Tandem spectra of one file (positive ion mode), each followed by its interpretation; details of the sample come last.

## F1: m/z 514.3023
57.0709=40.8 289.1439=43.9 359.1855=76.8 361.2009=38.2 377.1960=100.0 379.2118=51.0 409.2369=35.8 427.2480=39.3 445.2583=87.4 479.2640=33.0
Best ion formula, uncertain: C26H44NO9+. This ion alone may not settle the call. Observed at 4.4 min.

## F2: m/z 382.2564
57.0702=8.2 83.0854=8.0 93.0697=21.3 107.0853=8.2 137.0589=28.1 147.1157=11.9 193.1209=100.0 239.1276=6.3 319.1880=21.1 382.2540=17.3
By mass alone: 107.0853 C8H11+, 93.0697 C7H9+, 83.0854 C6H11+, 57.0702 C4H9+. Observed at 4.3 min.

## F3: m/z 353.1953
69.0706=12.8 [C5H9+] 83.0861=20.9 [C6H11+] 93.0704=39.5 [C7H9+] 105.0701=19.6 [C8H9+] 107.0858=30.2 [C8H11+] 137.0597=35.9 [C8H9O2+] 147.1166=46.2 [C11H15+] 151.0752=18.2 [C9H11O2+] 175.1115=25.4 [C12H15O+] 193.1221=100.0 [C12H17O2+]
Ion C19H29O6+, likely [M+H]+ of C19H28O6; structure open. Observed at 4.5 min.

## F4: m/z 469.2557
81.0704=1.2 95.0860=1.2 172.9425=1.2 345.1303=47.7 [C17H22NaO6+] 383.1771=4.5 383.2176=2.6 399.1777=1.4 401.1930=22.6 [C21H30NaO6+ (C5H8 lost)] 451.3166=1.8 469.2562=100.0 [C26H38NaO6+ (precursor)]
Best ion formula, uncertain: C26H38NaO6+. Observed at 4.7 min.

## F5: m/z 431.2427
69.0342=18.3 [C4H5O+] 231.1376=9.8 [C15H19O2+] 301.1421=8.9 311.1639=9.5 [C20H23O3+] 343.1899=15.9 [C21H27O4+ (C4H8O2 lost)] 361.2008=11.6 [C21H29O5+ (C4H6O lost)] 371.1840=13.0 395.2210=20.2 [C25H31O4+ (2 H2O lost)] 413.2316=100.0 [C25H33O5+ (H2O lost)] 431.2388=18.2 [C25H35O6+ (precursor)]
Ion C25H35O6+, likely [M+H]+ of C25H34O6; structure open. Observed at 4.6 min.

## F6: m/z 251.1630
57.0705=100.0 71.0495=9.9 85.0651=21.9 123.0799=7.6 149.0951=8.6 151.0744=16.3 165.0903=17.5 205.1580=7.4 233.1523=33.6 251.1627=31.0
Neutral losses: H2O to 233.1523. By mass alone: 71.0495 C4H7O+, 57.0705 C4H9+. Observed at 4.1 min.

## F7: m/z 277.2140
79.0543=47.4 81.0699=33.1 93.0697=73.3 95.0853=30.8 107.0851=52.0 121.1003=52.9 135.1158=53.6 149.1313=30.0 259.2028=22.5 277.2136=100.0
By mass alone: 107.0851 C8H11+, 95.0853 C7H11+, 81.0699 C6H9+. Observed at 4.3 min.

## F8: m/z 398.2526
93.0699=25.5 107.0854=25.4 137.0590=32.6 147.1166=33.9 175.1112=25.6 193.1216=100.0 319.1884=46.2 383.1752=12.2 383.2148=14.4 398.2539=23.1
By mass alone: 147.1166 C11H15+, 107.0854 C8H11+, 93.0699 C7H9+. Observed at 4.5 min.

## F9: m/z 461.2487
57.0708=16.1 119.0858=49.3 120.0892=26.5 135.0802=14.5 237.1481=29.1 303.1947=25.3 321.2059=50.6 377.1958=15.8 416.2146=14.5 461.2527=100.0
Formula candidates: C21H37N2O9+ (96% of fragment height). Top candidate: [M+H]+ of C21H36N2O9. Assuming C21H37N2O9+: assigned ions: 321.2059 C19H29O4+, 303.1947 C19H27O3+, 237.1481 C14H21O3+, 135.0802 C9H11O+, 119.0858 C9H11+, 57.0708 C4H9+. Observed at 4.0 min.

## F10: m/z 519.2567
287.0878=3.2 357.1334=3.0 383.1844=3.4 383.2258=5.5 385.1606=2.9 401.1551=9.1 451.2071=3.8 469.2195=28.0 487.2300=89.6 [C25H36NaO8+ (CH4O lost)] 519.2556=100.0 [C26H40NaO9+ (precursor)]
Best ion formula, uncertain: C26H40NaO9+. Observed at 4.7 min.

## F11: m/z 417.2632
71.0497=6.9 [C4H7O+] 189.0910=4.5 [C12H13O2+] 259.2060=4.8 [C18H27O+] 287.1993=8.0 329.2100=17.3 [C21H29O3+ (C4H8O2 lost)] 357.2423=5.0 [C23H33O3+ (C2H4O2 lost)] 381.2421=5.8 [C25H33O3+ (2 H2O lost)] 399.2515=18.6 399.3262=4.6 417.2632=100.0 [C25H37O5+ (precursor)]
Best ion formula, uncertain: C25H37O5+. Observed at 4.7 min.
Possible structures for C25H36O5 [M+H]+ (probability): manoalide, CC(=CCCC1=CCC(C2=CC(=O)OC2O)OC1O)CCC1=C(C)CCCC1(C)C (0.14); CC(C)=CCC12CC3C(CC(C(C)(C)O)C3(C)C)(C1=O)C(O)=C(C(=O)C(C)C)C2=O (0.04); Colupox b, CC(C)=CCC12CC(C(C)C)OC1=C(CC1OC1(C)C)C(O)=C(C(=O)C(C)C)C2=O (0.03); none of these (0.79)

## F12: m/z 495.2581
57.0708=97.1 [C4H9+] 85.0653=21.8 [C5H9O+] 105.0701=25.5 [C8H9+] 163.1118=100.0 [C11H15O+] 301.1429=38.8 [C18H21O4+] 429.2275=19.4 [C25H33O6+ (CH6O3 lost)] 445.2201=22.1 459.2365=59.4 [C26H35O7+ (2 H2O lost)] 461.2523=34.7 495.2597=84.0 [C26H39O9+ (precursor)]
Best ion formula, uncertain: C26H39O9+. This ion alone may not settle the call. Observed at 4.2 min.

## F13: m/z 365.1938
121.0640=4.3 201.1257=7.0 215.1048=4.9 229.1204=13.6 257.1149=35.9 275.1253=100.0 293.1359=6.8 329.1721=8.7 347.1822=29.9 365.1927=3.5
Formula candidates: C18H30NaO6+ (73% of fragment height). Observed at 4.3 min.

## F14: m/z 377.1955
57.0708=8.3 [C4H9+] 245.1170=17.0 [C15H17O3+] 259.1332=12.7 [C16H19O3+] 269.1169=19.9 287.1274=82.5 [C17H19O4+ (C4H10O2 lost)] 305.1378=100.0 [C17H21O5+ (C4H8O lost)] 341.1742=23.5 [C21H25O4+ (2 H2O lost)] 345.1671=5.9 359.1838=37.2 377.1953=40.5 [C21H29O6+ (precursor)]
Ion C21H29O6+, likely [M+H]+ of C21H28O6; structure open. Observed at 4.2 min.
Possible structures for C21H28O6 [M+H]+ (probability): CCCc1cc(=O)oc2c3c(cc(OC(C)COC)c12)OC(C)C(C)C3O (0.17); CCCc1cc(=O)oc2c(C(O)CCC)c3c(c(O)c12)CC(O)C(C)(C)O3 (in silico) (0.08); none of these (0.75)

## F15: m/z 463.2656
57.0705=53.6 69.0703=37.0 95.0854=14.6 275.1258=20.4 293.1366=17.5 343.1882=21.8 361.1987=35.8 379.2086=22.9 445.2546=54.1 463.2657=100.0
Neutral losses: H2O to 445.2546. Formula candidates: C21H39N2O9+ (88% of fragment height); C24H40NaO7+ (96% of fragment height); C22H43N2O4S2+ (96% of fragment height). Top candidate: [M+H]+ of C21H38N2O9. Assuming C21H39N2O9+: assigned ions: 445.2546 C21H37N2O8+, 379.2086 C16H31N2O8+, 361.1987 C16H29N2O7+, 343.1882 C16H27N2O6+, 293.1366 C11H21N2O7+, 275.1258 C11H19N2O6+, 95.0854 C7H11+, 69.0703 C5H9+, 57.0705 C4H9+. Observed at 4.3 min.

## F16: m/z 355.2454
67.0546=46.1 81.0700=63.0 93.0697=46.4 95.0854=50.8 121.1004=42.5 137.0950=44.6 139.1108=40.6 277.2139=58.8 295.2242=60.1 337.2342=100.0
Neutral losses: H2O to 337.2342, C2H4O2 to 295.2242. By mass alone: 95.0854 C7H11+, 93.0697 C7H9+, 81.0700 C6H9+, 67.0546 C5H7+. Formula candidates: C18H36NaO5+ (82% of fragment height). Observed at 4.3 min.

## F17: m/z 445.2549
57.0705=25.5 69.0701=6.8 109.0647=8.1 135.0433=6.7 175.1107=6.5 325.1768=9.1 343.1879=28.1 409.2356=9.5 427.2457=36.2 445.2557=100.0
Neutral losses: H2O to 427.2457, 2 H2O to 409.2356. By mass alone: 69.0701 C5H9+, 57.0705 C4H9+. Formula candidates: C24H38NaO6+ (91% of fragment height). Observed at 4.3 min.

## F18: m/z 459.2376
57.0707=21.0 [C4H9+] 85.0655=3.7 105.0702=7.7 [C8H9+] 107.0857=6.7 [C8H11+] 119.0859=6.5 [C9H11+] 145.1009=17.3 [C11H13+] 147.1163=3.0 163.1116=100.0 [C11H15O+] 441.2235=3.9 459.2334=27.5
Best ion formula, uncertain: C26H35O7+. Possibly formed in the source. Observed at 4.2 min.

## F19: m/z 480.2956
57.0707=100.0 [C4H9+] 85.0653=37.8 [C5H9O+] 107.0856=7.9 [C8H11+] 143.0701=27.9 [C7H11O3+] 241.1949=8.1 [C18H25+] 259.2051=19.5 [C18H27O+] 303.1953=21.9 [C19H27O3+] 361.1993=22.2 445.2590=71.7 [C26H37O6+ (H2O + NH3 lost)] 463.2337=10.7
Best ion formula, uncertain: C26H42NO7+. Observed at 4.7 min.

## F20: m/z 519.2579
303.0850=3.7 309.1308=3.1 357.1306=5.8 [C18H22NaO6+] 375.1422=8.4 [C18H24NaO7+] 383.1452=3.0 385.1626=3.8 401.1578=2.8 469.2195=12.3 487.2309=100.0 [C25H36NaO8+ (CH4O lost)] 519.2572=70.7 [C26H40NaO9+ (precursor)]
Best ion formula, uncertain: C26H40NaO9+. Observed at 4.4 min.

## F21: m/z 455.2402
109.1013=3.8 [C8H13+] 119.0855=2.4 [C9H11+] 179.0333=3.5 [C9H7O4+] 285.1119=30.7 299.0918=4.1 331.1148=44.3 [C16H20NaO6+] 369.1665=4.4 [C20H26NaO5+ (C5H10O lost)] 387.1775=26.7 [C20H28NaO6+ (C5H8 lost)] 419.1847=7.4 455.2402=100.0 [C25H36NaO6+ (precursor)]
Best ion formula, uncertain: C25H36NaO6+. Observed at 4.5 min.

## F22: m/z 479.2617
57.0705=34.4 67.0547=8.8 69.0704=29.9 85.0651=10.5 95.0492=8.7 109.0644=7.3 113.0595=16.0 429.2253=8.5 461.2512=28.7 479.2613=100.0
Neutral losses: H2O to 461.2512. Formula candidates: C24H40NaO8+ (93% of fragment height). Top candidate: [M+Na]+ of C24H40O8. Assuming C24H40NaO8+: fragments: 461.2512 C24H38NaO7+, 113.0595 C6H9O2+, 109.0644 C7H9O+, 95.0492 C6H7O+, 85.0651 C5H9O+, 69.0704 C5H9+, 67.0547 C5H7+, 57.0705 C4H9+. Observed at 4.1 min.

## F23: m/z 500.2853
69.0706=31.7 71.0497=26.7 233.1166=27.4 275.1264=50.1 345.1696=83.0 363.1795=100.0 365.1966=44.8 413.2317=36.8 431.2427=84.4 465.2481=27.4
Neutral losses: H2O + NH3 to 465.2481. By mass alone: 71.0497 C4H7O+, 69.0706 C5H9+. Observed at 4.1 min.

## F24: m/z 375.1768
69.0704=1.2 138.0283=1.8 189.0510=1.4 215.1036=14.4 [C12H16NaO2+] 217.0828=9.2 [C11H14NaO3+] 231.0988=4.8 [C12H16NaO3+] 299.1604=1.4 343.1505=100.0 [C18H24NaO5+ (CH4O lost)] 375.1764=81.2 [C19H28NaO6+ (precursor)]
Ion C19H28NaO6+, likely [M+Na]+ of C19H28O6; structure open. This ion alone may not settle the call. Observed at 4.5 min.

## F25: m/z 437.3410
95.0861=5.3 [C7H11+] 107.0858=11.1 [C8H11+] 109.1013=10.1 [C8H13+] 121.1014=5.1 [C9H13+] 133.1011=10.4 [C10H13+] 135.0802=5.1 [C9H11O+] 163.1117=5.2 [C11H15O+] 217.1588=4.8 [C15H21O+] 355.2617=19.0 437.3410=100.0 [C30H45O2+ (precursor)]
Composition C30H45O2+; not identified further. Class: Prenol lipids. Observed at 4.7 min.

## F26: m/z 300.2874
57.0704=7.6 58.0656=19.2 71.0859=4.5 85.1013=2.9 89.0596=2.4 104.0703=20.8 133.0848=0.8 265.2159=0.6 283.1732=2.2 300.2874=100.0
By mass alone: 104.0703 C4H10NO2+, 89.0596 C4H9O2+, 85.1013 C6H13+, 71.0859 C5H11+, 58.0656 C3H8N+, 57.0704 C4H9+. Observed at 4.3 min.

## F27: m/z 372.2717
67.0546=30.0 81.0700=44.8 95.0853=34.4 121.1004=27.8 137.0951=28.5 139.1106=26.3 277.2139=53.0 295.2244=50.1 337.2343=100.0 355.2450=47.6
Neutral losses: NH3 to 355.2450, H2O + NH3 to 337.2343. By mass alone: 95.0853 C7H11+, 81.0700 C6H9+, 67.0546 C5H7+. Observed at 4.3 min.

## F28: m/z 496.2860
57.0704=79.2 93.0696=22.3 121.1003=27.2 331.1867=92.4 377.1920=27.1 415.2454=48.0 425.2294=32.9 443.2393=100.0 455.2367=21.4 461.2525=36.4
By mass alone: 93.0696 C7H9+, 57.0704 C4H9+. Formula candidates: C21H42N3O10+ (79% of fragment height). Observed at 4.3 min.

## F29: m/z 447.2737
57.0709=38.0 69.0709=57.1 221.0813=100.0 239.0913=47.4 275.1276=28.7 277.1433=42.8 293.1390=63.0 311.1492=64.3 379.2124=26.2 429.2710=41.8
Neutral losses: C5H8 to 379.2124. Formula candidates: C26H39O6+ (91% of fragment height). Top candidate: [M+H]+ of C26H38O6. Assuming C26H39O6+: main product ions: 379.2124 C21H31O6+, 311.1492 C16H23O6+, 293.1390 C16H21O5+, 277.1433 C16H21O4+, 275.1276 C16H19O4+, 239.0913 C12H15O5+, 221.0813 C12H13O4+, 69.0709 C5H9+, 57.0709 C4H9+. Observed at 4.1 min.

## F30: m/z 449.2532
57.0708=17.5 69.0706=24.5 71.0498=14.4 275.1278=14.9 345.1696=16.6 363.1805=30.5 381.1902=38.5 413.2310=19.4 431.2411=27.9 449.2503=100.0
Neutral losses: C5H8 to 381.1902. By mass alone: 71.0498 C4H7O+, 69.0706 C5H9+, 57.0708 C4H9+. Observed at 4.1 min.

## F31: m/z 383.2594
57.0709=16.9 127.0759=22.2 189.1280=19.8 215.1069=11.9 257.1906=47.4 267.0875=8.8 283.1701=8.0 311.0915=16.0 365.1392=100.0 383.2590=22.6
By mass alone: 127.0759 C7H11O2+, 57.0709 C4H9+. Observed at 4.2 min.

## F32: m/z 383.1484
179.0340=17.8 [C9H7O4+] 197.0447=6.6 [C9H9O5+] 203.0689=1.4 221.0809=16.3 [C12H13O4+] 231.0654=1.9 249.0759=100.0 [C13H13O5+] 383.1477=7.5 [C22H23O6+ (precursor)]
Best ion formula, uncertain: C22H23O6+. Observed at 4.5 min.

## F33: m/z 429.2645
57.0708=19.4 [C4H9+] 215.1424=6.4 [C15H19O+] 257.1885=9.7 309.1841=5.9 [C21H25O2+] 327.1922=6.6 365.2464=8.7 [C25H33O2+ (CH2O2 + H2O lost)] 383.2579=11.2 [C25H35O3+ (CH2O2 lost)] 393.2406=10.2 411.2518=54.0 [C26H35O4+ (H2O lost)] 429.2626=100.0 [C26H37O5+ (precursor)]
Best ion formula, uncertain: C26H37O5+. Observed at 4.4 min.

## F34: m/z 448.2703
69.0706=23.3 [C5H9+] 133.1014=28.9 [C10H13+] 151.1117=25.4 [C10H15O+] 205.1592=30.4 [C14H21O+] 221.0810=18.3 [C12H13O4+] 222.0841=17.3 240.0951=22.1 [C19H12+•] 383.2046=16.4 387.2526=100.0 [C24H35O4+ (CH3NO2 lost)] 448.2742=16.8 [C25H38NO6+ (precursor)]
Best ion formula, uncertain: C25H38NO6+. Observed at 4.7 min.

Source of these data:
Sample origin: Mallotus paniculatus
MS platform: Q Exactive
Method: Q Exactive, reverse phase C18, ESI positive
Material: leaves
Extract: ethyl acetate (100%)
Data set: sdiv ecometabolomics toydataset
Keywords: ecometabolomics
Accession: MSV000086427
